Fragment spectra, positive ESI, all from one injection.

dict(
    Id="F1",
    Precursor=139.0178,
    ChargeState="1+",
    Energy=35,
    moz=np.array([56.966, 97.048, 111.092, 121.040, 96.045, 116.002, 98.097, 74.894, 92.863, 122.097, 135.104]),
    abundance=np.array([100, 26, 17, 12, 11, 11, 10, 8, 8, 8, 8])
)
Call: Likely calcium adduct ion: CaC4H7N2O+. This scan alone may not settle the call. It comes off at 537 s.

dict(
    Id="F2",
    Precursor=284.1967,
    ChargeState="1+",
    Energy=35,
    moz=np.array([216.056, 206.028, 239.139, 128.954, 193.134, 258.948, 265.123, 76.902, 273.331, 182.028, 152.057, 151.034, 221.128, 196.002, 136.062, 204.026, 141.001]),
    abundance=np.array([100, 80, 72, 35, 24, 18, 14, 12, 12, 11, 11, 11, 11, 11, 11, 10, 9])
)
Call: Tentative composition C14H26N3O3+. This scan alone may not settle the call. Some main peaks are unassigned, so the spectrum may be mixed. It comes off at 539 s.

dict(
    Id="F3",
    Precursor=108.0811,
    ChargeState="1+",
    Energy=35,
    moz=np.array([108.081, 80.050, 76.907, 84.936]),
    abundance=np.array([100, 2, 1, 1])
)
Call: Tentative composition C7H10N+. It comes off at 540 s.

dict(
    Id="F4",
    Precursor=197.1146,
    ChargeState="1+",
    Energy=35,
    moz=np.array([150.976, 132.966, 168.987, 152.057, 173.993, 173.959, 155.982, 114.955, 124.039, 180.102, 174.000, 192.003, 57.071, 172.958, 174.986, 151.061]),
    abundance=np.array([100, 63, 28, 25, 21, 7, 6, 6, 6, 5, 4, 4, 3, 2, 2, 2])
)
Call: Mass differences fit C2H7N to 152.057. Fragments with one fitting formula: 124.039 C6H6NO2+. It comes off at 540 s.

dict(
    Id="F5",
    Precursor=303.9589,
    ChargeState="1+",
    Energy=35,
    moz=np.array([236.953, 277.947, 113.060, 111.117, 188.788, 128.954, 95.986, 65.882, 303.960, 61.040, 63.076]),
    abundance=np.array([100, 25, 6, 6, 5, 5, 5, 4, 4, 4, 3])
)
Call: Reads as inorganic or metal-containing ion. It comes off at 540 s.

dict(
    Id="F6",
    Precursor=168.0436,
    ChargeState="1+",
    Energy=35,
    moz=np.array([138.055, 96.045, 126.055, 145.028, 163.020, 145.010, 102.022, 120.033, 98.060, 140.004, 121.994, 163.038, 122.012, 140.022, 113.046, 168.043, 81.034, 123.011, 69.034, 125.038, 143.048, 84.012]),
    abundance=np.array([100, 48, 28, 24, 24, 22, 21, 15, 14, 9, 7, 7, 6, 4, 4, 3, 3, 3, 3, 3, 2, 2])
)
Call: Not annotated. The spectrum may be mixed. It comes off at 542 s.

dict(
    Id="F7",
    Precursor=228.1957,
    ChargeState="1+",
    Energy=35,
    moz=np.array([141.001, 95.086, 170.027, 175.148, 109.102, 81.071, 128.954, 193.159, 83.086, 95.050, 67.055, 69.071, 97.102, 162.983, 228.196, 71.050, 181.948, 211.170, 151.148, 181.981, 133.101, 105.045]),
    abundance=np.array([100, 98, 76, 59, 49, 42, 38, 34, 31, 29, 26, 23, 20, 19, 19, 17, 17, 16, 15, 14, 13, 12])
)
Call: Ion C13H26NO2+, likely [M+H]+ of C13H25NO2; structure open. It comes off at 543 s.
Chance of each structure for C13H25NO2 [M+H]+: 13-aminotridec-8-enoic acid, NCCCCC=CCCCCCCC(=O)O (0.33) | not listed (0.67)
Assigned peaks: 228.196: C13H26NO2+ precursor | 211.170: C13H23O2+ | 193.159: C13H21O+ | 175.148: C13H19+ | 151.148: C11H19+ | 133.101: C10H13+ | 109.102: C8H13+ | 97.102: C7H13+ | 95.086: C7H11+ | 95.050: C6H7O+ | 83.086: C6H11+ | 81.071: C6H9+ | 71.050: C4H7O+ | 69.071: C5H9+ | 67.055: C5H7+

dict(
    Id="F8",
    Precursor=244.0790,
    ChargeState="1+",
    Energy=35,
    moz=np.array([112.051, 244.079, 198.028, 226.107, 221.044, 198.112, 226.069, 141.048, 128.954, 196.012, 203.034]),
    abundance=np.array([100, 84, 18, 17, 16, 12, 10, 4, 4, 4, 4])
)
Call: Ion formula C8H15NNaO6+; adduct and structure open. Another ion of the same compound would help confirm this. The spectrum may be mixed. It comes off at 546 s.

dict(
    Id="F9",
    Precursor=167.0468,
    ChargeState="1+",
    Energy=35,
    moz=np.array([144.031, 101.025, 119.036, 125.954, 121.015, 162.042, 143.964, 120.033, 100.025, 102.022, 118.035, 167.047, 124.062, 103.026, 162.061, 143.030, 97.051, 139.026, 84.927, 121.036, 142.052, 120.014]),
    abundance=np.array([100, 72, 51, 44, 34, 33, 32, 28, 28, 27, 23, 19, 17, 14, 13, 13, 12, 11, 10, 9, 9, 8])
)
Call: Ion formula C7H12KO2+; adduct and structure open. Another ion of the same compound would help confirm this. Some main peaks are unassigned, so the spectrum may be mixed. The spectrum may be mixed. It comes off at 546 s.

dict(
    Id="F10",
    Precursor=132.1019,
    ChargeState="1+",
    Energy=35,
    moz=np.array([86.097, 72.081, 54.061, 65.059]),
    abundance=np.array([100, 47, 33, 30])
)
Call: Ion C6H14NO2+, likely [M+H]+ of C6H13NO2; structure open. Likely class: Carboxylic acids and derivatives. The spectrum may be mixed. It comes off at 549 s.
Chance of each structure for C6H13NO2 [M+H]+: Isoleucine, CCC(C)C(N)C(=O)O (0.30) | not listed (0.70)
Assigned peaks: 86.097: C5H12N+ | 72.081: C4H10N+

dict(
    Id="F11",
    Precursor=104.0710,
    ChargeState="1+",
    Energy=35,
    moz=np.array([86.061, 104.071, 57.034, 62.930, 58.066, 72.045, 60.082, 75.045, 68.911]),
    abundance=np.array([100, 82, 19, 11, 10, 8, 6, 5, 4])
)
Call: [M+H]+ of C4H9NO2, probably 3-aminoisobutanoic acid, CC(CN)C(=O)O. It comes off at 549 s.
Chance of each structure for C4H9NO2 [M+H]+: 3-aminoisobutanoic acid, CC(CN)C(=O)O (0.79) | not listed (0.21)
Assigned peaks: 104.071: C4H10NO2+ precursor | 86.061: C4H8NO+ | 75.045: C3H7O2+ | 72.045: C3H6NO+ | 60.082: C3H10N+ | 58.066: C3H8N+ | 57.034: C3H5O+

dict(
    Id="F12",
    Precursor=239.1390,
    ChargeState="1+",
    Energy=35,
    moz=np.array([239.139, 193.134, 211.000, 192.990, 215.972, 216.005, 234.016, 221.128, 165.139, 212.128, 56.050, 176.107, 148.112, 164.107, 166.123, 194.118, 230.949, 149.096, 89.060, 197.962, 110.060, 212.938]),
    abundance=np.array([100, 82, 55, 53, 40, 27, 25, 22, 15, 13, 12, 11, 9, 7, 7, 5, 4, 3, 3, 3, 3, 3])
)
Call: Tentative composition C12H19N2O3+. It comes off at 550 s.

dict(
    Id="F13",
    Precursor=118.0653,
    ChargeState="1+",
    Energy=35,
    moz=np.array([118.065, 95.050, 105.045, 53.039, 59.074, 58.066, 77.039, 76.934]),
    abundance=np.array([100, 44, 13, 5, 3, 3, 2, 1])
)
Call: Tentative composition C8H8N+. It comes off at 551 s.

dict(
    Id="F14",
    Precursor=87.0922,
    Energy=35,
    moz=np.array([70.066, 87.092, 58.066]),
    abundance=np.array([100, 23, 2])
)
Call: Ion C4H11N2+, likely [M+H]+ of C4H10N2; structure open. It comes off at 552 s.
Chance of each structure for C4H10N2 [M+H]+: 2-methylprop-1-ene-1,1-diamine, CC(C)=C(N)N (0.11) | 1-imino-2-methylpropan-2-amine, CC(C)(N)C=N (0.04) | but-3-ene-1,1-diamine, C=CCC(N)N (0.04) | 2-(methylideneamino)propan-2-amine, C=NC(C)(C)N (0.04) | pyrrolidin-3-amine, NC1CCNC1 (0.03) | not listed (0.74)
Assigned peaks: 87.092: C4H11N2+ precursor | 70.066: C4H8N+

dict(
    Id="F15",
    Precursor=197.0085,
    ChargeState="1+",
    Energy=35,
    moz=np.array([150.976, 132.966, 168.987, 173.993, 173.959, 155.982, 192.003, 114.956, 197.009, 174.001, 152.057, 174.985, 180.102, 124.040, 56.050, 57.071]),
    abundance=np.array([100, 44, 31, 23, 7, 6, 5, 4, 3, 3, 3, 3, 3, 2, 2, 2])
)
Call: Reads as inorganic or metal-containing ion. The spectrum may be mixed. It comes off at 553 s.

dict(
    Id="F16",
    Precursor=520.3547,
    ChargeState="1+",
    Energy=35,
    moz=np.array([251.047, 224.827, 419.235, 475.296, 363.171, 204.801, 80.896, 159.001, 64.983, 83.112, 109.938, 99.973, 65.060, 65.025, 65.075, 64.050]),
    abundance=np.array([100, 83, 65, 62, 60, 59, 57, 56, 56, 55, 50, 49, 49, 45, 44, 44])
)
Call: Tentative composition C30H51NO4P+. This scan alone may not settle the call. Some main peaks are unassigned, so the spectrum may be mixed. It comes off at 554 s.

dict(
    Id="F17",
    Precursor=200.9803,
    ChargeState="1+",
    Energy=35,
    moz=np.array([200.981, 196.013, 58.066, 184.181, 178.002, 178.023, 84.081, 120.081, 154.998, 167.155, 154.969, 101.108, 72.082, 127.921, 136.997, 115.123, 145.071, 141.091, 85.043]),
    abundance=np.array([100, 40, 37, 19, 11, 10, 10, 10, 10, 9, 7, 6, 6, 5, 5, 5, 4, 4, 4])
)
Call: Unknown. The spectrum may be mixed. It comes off at 557 s.

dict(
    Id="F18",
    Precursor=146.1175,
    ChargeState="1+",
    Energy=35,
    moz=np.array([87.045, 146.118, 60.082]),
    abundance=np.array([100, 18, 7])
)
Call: Ion formula C7H16NO2+; adduct and structure open. It comes off at 560 s.
Chance of each structure for C7H16NO2 [M]+: Deoxycarnitine, C[N+](C)(C)CCCC(=O)O (0.41) | Acetylcholine, CC(=O)OCC[N+](C)(C)C (0.32) | not listed (0.27)
Assigned peaks: 146.118: C7H16NO2+ precursor | 87.045: C4H7O2+ | 60.082: C3H10N+

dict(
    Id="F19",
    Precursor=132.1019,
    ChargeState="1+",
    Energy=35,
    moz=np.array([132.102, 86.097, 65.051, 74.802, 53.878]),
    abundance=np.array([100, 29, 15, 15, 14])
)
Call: Ion formula C6H14NO2+; adduct and structure open. This scan alone may not settle the call. It comes off at 563 s.

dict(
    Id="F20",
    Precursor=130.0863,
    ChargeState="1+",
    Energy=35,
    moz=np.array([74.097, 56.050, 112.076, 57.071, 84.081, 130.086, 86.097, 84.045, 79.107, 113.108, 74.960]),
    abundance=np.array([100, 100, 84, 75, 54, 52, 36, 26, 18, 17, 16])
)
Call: Ion C6H12NO2+, likely [M+H]+ of C6H11NO2; structure open. This scan alone may not settle the call. The spectrum may be mixed. It comes off at 564 s.
Assigned peaks: 130.086: C6H12NO2+ precursor | 112.076: C6H10NO+ | 86.097: C5H12N+ | 84.081: C5H10N+ | 84.045: C4H6NO+ | 74.097: C4H12N+ | 57.071: C4H9+ | 56.050: C3H6N+

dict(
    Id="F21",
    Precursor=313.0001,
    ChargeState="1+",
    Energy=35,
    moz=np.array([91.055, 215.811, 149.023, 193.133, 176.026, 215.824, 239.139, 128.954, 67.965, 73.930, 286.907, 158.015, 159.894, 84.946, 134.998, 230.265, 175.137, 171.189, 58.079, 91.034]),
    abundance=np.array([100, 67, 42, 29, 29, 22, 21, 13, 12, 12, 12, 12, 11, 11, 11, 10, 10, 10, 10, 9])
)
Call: Fragments with one fitting formula: 149.023 C8H5O3+, 91.055 C7H7+. It comes off at 565 s.

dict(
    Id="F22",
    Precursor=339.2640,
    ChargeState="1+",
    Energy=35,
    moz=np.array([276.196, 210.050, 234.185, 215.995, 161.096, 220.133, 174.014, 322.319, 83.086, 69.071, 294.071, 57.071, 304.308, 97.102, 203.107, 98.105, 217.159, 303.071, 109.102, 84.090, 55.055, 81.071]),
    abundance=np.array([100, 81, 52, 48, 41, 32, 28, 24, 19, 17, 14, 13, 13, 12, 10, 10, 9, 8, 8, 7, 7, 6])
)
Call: Fragments with one fitting formula: 109.102 C8H13+, 97.102 C7H13+. It comes off at 566 s.

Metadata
Acquired on: Q Exactive
Study design: Stable-isotope probing of natural marine microbial communities from Puget Sound seawater spiked with 13C7,15N-labelled homarine. Particulate samples were collected over a time course (0 to 96 hours) to track homarine degradation products, with unamended seawater as control.
Material: standard mix of compounds in water
Run type: standard
Method: HILIC positive mode DDA
This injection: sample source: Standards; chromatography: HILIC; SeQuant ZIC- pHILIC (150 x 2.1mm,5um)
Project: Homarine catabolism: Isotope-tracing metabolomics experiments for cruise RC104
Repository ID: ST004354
